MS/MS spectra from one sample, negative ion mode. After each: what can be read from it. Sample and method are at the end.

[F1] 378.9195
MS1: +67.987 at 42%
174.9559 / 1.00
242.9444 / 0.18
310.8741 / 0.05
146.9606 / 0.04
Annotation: Likely inorganic or metal-containing ion. It comes off at 2.1 min. Energy setting: 25.

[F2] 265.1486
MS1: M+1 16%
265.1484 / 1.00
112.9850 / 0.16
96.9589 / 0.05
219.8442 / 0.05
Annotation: Tentative composition C12H25O4S-. It comes off at 2.1 min. Energy setting: 25.

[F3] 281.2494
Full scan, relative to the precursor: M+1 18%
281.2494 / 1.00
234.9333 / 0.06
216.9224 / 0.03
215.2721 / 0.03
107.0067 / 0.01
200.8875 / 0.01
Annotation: Tentative composition C18H33O2-. It comes off at 2.1 min. Energy setting: 25.

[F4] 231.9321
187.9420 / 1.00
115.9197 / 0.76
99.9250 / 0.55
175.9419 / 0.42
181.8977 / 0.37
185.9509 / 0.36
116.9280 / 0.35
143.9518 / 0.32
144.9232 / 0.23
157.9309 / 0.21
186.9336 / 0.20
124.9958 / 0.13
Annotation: Likely inorganic or metal-containing ion. It comes off at 2.0 min. Energy setting: 25.

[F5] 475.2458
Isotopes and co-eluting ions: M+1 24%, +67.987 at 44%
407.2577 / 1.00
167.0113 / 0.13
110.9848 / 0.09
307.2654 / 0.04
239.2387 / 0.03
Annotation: Tentative composition C21H41NaO8P-. This ion alone may not settle the call. It comes off at 2.1 min. Energy setting: 25.

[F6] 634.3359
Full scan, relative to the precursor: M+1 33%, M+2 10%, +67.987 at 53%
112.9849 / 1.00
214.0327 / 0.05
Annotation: Ion formula C28H54NNaO11P-; adduct and structure open. This ion alone may not settle the call. It comes off at 2.0 min. Energy setting: 25.

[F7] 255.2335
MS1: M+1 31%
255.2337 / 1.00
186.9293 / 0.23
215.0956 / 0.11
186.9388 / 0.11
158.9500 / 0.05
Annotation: Likely inorganic or metal-containing ion. A better scan would help confirm this. It comes off at 2.0 min. Energy setting: 25.

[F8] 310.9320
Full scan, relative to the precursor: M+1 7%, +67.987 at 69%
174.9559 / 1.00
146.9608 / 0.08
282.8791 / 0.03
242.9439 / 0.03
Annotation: Likely inorganic or metal-containing ion. It comes off at 2.1 min. Energy setting: 25.

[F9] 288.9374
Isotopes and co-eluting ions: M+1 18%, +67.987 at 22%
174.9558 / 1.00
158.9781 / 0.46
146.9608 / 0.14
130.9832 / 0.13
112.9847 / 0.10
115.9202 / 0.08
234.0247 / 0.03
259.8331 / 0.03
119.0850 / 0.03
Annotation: Likely inorganic or metal-containing ion. It comes off at 2.1 min. Energy setting: 25.

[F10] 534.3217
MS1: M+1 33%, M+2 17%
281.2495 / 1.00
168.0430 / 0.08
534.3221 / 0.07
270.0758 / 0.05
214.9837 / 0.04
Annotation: Peaks explained: 281.2495 C18H33O2-, 270.0758 C8H17NO7P-, 168.0430 C4H11NO4P-. A weak lead: PE 21:1, C26H50NO8P, [M-H]-. It comes off at 2.0 min. Energy setting: 25.

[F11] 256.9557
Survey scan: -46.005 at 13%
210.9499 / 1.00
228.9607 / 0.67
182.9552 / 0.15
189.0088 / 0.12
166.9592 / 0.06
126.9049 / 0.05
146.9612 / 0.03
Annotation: Likely inorganic or metal-containing ion. It comes off at 2.0 min. Energy setting: 25.

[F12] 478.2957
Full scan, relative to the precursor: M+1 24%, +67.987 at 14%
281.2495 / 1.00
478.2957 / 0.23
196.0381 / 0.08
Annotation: A weak lead: LPE 18:1, C23H46NO7P, [M-H]-. It comes off at 2.0 min. Energy setting: 25.

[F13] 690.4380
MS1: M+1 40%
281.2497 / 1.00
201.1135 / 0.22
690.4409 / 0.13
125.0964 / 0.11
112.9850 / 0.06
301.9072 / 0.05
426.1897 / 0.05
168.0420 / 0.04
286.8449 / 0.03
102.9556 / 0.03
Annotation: Ion C35H65NO10P-, likely [M-H]- of C35H66NO10P; structure open. Likely class: Glycerophospholipids. It comes off at 2.1 min. Energy setting: 25.

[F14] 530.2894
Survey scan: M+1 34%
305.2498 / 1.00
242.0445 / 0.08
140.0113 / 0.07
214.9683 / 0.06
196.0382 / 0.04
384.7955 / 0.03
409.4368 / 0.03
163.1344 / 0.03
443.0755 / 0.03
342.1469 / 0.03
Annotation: Tentative composition C26H45NO8P-. It comes off at 2.0 min. Energy setting: 25.

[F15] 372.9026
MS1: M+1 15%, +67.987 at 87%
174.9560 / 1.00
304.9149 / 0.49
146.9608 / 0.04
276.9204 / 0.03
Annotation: Likely inorganic or metal-containing ion. It comes off at 2.1 min. Energy setting: 25.

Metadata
Sample origin: Homo sapiens
Mass spectrometer: ABI Sciex 6600 TripleTOF
Strain: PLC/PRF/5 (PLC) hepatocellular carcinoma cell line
Genotype: circLARP2 knockout
Material: Cultured cells
Run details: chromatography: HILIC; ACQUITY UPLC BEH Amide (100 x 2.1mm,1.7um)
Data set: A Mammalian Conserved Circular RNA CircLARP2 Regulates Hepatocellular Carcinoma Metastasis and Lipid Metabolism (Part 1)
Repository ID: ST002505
